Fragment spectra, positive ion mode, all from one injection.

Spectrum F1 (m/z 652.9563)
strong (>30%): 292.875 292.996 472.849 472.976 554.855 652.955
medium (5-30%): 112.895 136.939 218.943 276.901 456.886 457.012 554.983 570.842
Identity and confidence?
Likely inorganic or metal-containing ion. RT 27 s.

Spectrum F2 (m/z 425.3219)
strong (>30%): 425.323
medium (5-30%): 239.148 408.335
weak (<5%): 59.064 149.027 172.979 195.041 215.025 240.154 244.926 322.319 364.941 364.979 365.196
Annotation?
Best ion formula, uncertain: C23H46NaO5+. This ion alone may not settle the call. RT 216 s.

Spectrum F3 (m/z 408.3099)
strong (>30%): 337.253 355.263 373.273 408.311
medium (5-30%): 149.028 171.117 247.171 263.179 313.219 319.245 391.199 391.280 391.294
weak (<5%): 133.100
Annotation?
Best ion formula, uncertain: C24H42NO4+. This spectrum alone may not be enough to confirm it. RT 38 s.
Ranked candidates for C24H38O4 [M+NH4]+: Apocholic acid, CC(CCC(=O)O)C1CCC2=C3CCC4CC(O)CCC4(C)C3CC(O)C21C (0.18); none of these (0.82)
Fragment ions: 171.117 C13H15+; 247.171 C16H23O2+; 319.245 C24H31+; 337.253 C24H33O+; 355.263 C24H35O2+; 373.273 C24H37O3+; 408.311 precursor

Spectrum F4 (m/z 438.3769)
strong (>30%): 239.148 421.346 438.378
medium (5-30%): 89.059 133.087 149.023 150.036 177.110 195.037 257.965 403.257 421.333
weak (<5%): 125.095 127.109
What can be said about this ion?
Ion formula C23H52NO6+; adduct and structure open. A better scan would help confirm this. RT 319 s.

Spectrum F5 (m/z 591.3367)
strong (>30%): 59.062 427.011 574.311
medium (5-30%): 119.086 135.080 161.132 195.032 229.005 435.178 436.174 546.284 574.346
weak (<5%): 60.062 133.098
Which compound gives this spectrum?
Neutral losses: C2H7N to 546.284. Small ions: 119.086 C9H11+. RT 190 s.

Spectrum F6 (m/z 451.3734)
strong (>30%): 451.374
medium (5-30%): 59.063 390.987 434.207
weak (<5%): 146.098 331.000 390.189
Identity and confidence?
Ion formula C26H52NaO4+; adduct and structure open. This ion alone may not settle the call. RT 283 s.

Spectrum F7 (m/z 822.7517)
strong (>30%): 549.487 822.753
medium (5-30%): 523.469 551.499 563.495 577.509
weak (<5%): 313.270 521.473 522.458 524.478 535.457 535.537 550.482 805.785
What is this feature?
Best ion formula, uncertain: C51H100NO6+. This spectrum alone may not be enough to confirm it. RT 678 s.
Fragment ions: 549.487 C35H65O4+; 550.482 C34H64NO4+; 563.495 C35H65NO4+•; 577.509 C36H67NO4+•; 822.753 precursor

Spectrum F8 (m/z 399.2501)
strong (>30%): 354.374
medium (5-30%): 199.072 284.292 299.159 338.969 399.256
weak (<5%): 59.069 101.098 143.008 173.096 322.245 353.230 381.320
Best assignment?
Best ion formula, uncertain: C18H40O7P+. This spectrum alone may not be enough to confirm it. Some main peaks are unassigned, so the spectrum may be mixed. RT 308 s.

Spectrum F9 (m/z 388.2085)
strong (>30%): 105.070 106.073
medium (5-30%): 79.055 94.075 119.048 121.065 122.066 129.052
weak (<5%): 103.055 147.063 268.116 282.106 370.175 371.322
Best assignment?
Small ions: 121.065 C8H9O+, 105.070 C8H9+, 79.055 C6H7+. RT 35 s.

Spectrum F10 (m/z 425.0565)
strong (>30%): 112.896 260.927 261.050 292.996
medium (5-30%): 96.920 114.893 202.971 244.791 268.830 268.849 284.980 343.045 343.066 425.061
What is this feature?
Likely inorganic or metal-containing ion. RT 24 s.

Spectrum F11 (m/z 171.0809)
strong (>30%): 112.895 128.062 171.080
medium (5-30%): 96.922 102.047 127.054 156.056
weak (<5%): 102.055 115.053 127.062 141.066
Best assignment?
Best ion formula, uncertain: C12H11O+. This spectrum alone may not be enough to confirm it. RT 22 s.
Fragment ions: 127.054 C10H7+; 128.062 C10H8+•; 156.056 C11H8O+•; 171.080 precursor

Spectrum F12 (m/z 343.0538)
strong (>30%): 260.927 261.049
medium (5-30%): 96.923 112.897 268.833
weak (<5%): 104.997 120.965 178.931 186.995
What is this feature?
Likely inorganic or metal-containing ion. RT 24 s.

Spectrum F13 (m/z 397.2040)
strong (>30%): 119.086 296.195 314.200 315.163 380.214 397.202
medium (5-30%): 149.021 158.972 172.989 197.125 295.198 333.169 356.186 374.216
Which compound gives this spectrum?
Best ion formula, uncertain: C22H26FN4O2+. A better scan would help confirm this. RT 138 s.

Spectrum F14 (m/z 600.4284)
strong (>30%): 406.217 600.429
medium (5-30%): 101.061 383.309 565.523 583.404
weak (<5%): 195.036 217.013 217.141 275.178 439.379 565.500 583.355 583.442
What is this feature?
Neutral losses: NH3 to 583.404. Small ions: 101.061 C5H9O2+. RT 967 s.

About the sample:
Sample origin: Homo sapiens
Study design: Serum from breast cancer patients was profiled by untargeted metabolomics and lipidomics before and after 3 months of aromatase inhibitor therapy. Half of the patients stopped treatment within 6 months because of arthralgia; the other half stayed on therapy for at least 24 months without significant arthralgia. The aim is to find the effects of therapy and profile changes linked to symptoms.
This injection: material: serum; treatment: aromatase inhibitor therapy; clinical group: no significant arthralgia, stayed on therapy; method: positive mode; time: 3 months
Study: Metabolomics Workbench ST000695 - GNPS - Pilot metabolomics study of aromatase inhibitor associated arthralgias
